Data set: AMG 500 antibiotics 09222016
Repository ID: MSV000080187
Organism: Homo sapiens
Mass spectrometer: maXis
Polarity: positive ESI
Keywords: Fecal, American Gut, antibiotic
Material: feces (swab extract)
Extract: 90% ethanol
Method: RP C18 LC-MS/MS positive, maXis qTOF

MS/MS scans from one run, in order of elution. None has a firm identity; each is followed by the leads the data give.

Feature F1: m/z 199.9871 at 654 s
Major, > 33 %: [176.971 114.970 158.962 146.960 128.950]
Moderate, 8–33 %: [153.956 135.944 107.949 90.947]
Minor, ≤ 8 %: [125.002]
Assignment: Likely inorganic or metal-containing ion. Confidence 0.80.

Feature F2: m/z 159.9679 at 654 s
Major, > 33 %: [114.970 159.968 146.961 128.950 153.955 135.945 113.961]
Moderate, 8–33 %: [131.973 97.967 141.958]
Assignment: Likely inorganic or metal-containing ion. Confidence 0.80.

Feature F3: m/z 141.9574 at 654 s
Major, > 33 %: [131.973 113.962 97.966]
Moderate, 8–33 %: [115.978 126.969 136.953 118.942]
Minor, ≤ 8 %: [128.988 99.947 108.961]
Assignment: Likely inorganic or metal-containing ion. Confidence 0.80.

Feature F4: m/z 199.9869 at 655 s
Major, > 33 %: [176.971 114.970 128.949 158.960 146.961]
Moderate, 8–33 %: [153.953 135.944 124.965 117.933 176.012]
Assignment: Likely inorganic or metal-containing ion. Confidence 0.80.

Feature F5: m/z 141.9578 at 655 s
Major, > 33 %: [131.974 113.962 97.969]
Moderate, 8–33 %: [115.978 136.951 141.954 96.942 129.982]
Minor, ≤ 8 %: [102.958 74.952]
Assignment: Likely inorganic or metal-containing ion. Confidence 0.80.

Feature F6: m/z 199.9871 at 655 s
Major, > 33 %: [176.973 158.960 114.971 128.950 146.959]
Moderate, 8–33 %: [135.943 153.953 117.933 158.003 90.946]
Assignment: Likely inorganic or metal-containing ion. Confidence 0.80.

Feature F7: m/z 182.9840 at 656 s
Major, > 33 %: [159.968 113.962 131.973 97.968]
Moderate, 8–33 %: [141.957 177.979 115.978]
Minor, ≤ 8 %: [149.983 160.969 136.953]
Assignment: Likely inorganic or metal-containing ion. Confidence 0.80.

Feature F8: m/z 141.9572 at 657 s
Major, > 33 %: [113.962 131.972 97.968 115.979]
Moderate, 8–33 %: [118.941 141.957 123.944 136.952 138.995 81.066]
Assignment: Likely inorganic or metal-containing ion. Confidence 0.80.

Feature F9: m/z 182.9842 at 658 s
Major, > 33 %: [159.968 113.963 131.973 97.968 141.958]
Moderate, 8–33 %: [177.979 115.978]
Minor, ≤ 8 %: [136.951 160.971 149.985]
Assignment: Likely inorganic or metal-containing ion. Confidence 0.80.

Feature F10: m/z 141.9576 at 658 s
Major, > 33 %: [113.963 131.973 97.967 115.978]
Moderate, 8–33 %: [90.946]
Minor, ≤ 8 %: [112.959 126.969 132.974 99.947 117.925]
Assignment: Likely inorganic or metal-containing ion. Confidence 0.80.

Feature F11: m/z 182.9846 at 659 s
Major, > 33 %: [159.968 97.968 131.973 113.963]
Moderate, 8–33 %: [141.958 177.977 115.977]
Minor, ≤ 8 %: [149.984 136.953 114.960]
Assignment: Likely inorganic or metal-containing ion. Confidence 0.80.

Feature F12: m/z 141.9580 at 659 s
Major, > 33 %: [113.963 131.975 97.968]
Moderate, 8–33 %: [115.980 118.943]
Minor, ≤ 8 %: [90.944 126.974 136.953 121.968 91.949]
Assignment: Likely inorganic or metal-containing ion. Confidence 0.80.

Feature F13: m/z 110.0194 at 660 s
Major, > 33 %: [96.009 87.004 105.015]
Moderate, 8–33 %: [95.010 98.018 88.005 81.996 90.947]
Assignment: Likely magnesium adduct ion: MgC2H4N3O+. A better scan would help confirm this. Confidence 0.90.

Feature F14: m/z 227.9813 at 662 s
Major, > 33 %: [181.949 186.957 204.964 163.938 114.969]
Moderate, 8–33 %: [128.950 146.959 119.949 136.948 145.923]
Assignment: Likely inorganic or metal-containing ion. Confidence 0.80.

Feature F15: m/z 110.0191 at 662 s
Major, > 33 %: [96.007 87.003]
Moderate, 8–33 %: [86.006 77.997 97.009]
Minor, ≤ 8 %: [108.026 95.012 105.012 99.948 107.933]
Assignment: Unassigned.

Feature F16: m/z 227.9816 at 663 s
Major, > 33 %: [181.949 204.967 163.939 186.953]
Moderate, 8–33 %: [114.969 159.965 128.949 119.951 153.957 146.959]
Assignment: Likely inorganic or metal-containing ion. Confidence 0.80.

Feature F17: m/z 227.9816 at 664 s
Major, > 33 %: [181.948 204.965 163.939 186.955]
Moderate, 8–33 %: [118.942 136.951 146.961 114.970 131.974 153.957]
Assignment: Likely inorganic or metal-containing ion. Confidence 0.80.

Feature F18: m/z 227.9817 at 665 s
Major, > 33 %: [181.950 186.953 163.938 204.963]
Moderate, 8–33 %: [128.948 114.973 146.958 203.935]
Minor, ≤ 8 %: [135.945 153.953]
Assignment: Likely inorganic or metal-containing ion. Confidence 0.80.

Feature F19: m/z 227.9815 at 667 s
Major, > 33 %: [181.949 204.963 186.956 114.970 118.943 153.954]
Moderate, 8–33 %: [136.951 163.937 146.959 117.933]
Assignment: Likely inorganic or metal-containing ion. Confidence 0.80.

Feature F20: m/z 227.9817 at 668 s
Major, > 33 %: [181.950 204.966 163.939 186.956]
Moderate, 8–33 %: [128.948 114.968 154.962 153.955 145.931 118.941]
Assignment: Likely inorganic or metal-containing ion. Confidence 0.80.

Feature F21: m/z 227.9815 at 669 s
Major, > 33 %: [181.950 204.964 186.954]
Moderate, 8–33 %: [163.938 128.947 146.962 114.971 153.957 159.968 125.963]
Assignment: Likely inorganic or metal-containing ion. Confidence 0.80.

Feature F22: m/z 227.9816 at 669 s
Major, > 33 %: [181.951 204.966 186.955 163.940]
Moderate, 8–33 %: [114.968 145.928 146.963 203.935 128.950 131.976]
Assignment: Likely inorganic or metal-containing ion. Confidence 0.80.

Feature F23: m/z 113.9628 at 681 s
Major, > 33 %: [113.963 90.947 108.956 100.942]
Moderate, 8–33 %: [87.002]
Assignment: Likely iron adduct ion: FeC2H4NO+. A better scan would help confirm this. Confidence 0.91.

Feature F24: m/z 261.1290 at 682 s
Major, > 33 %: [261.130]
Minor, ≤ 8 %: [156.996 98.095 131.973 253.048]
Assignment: Tentative composition C10H22NaO6+. Another ion of the same compound would help confirm this.

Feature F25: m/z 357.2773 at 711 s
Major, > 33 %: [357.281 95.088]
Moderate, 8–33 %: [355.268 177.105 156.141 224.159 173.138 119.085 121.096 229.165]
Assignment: By mass alone: 119.085 C9H11+.

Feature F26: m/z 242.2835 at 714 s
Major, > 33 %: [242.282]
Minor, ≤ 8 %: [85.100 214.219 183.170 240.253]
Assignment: The ion is C16H36N+.

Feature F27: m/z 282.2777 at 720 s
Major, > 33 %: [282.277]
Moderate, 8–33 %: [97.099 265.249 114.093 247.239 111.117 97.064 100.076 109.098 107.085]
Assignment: Tentative composition C18H36NO+.

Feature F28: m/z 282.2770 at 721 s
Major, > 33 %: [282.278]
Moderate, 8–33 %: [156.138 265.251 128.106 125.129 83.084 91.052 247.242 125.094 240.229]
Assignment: The ion is C18H36NO+. A better scan would help confirm this.

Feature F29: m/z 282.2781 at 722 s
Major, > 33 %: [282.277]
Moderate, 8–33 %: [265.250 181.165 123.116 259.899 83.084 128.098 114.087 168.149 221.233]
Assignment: Tentative composition C18H36NO+.

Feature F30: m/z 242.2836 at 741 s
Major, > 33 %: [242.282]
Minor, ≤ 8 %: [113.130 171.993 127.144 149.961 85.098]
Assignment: The ion is C16H36N+.

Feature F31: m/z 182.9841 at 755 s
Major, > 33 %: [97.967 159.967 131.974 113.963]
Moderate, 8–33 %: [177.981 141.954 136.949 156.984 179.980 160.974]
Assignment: Likely inorganic or metal-containing ion. Confidence 0.80.

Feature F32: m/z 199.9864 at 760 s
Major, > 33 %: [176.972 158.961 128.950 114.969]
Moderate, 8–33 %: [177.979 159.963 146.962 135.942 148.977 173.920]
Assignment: Likely inorganic or metal-containing ion. Confidence 0.80.

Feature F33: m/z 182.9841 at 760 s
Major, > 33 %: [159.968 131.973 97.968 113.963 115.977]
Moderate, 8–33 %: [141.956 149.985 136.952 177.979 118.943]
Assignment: Likely inorganic or metal-containing ion. Confidence 0.80.

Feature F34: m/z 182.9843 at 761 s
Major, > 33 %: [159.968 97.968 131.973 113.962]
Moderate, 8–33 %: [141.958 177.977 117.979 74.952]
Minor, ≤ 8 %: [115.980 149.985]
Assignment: Likely inorganic or metal-containing ion. Confidence 0.80.
